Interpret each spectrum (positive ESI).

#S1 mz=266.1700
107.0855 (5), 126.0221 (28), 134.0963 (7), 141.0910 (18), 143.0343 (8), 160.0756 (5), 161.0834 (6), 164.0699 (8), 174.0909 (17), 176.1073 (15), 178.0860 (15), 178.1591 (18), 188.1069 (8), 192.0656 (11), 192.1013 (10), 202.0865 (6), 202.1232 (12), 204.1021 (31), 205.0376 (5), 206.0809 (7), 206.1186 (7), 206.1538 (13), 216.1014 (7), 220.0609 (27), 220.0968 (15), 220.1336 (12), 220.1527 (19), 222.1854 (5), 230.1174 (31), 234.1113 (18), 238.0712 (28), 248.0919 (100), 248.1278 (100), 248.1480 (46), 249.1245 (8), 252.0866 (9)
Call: By mass alone: 134.0963 C9H12N+, 107.0855 C8H11+. No confident formula. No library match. Retention time: 3.1 min.

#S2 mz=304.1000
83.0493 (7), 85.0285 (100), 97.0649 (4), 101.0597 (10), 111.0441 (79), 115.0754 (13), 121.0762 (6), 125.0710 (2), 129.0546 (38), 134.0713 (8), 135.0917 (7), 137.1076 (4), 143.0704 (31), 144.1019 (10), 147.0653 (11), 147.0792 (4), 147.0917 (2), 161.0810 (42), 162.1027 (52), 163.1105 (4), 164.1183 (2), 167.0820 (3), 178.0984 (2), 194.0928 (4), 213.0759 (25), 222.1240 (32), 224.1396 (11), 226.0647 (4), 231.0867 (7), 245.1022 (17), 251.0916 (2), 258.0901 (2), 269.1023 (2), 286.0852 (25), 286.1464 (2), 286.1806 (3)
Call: By mass alone: 161.0810 C7H13O4+, 147.0653 C6H11O4+, 144.1019 C7H14NO2+, 143.0704 C7H11O3+, 134.0713 C7H8N3+, 129.0546 C6H9O3+, 121.0762 C7H9N2+, 115.0754 C6H11O2+, 111.0441 C6H7O2+, 101.0597 C5H9O2+, 85.0285 C4H5O2+, 83.0493 C5H7O+. No confident formula. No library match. Retention time: 3.0 min.

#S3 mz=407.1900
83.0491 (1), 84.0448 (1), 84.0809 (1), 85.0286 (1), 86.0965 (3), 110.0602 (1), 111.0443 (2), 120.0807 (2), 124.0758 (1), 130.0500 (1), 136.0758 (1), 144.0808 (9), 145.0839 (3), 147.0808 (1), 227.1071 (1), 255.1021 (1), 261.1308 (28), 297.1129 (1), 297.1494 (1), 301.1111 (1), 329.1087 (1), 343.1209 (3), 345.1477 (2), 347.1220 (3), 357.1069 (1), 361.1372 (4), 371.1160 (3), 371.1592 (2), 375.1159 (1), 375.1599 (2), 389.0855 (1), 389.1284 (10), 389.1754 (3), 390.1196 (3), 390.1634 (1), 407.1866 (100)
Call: By mass alone: 144.0808 C10H10N+, 120.0807 C8H10N+, 111.0443 C6H7O2+, 86.0965 C5H12N+. No confident formula. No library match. Retention time: 3.0 min.

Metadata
Source given for the study: environmental samples
Acquired on: Q Exactive
Material: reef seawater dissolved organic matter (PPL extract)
Extract: solid-phase extraction (PPL)
Setting: coral reef, Moorea
Dataset: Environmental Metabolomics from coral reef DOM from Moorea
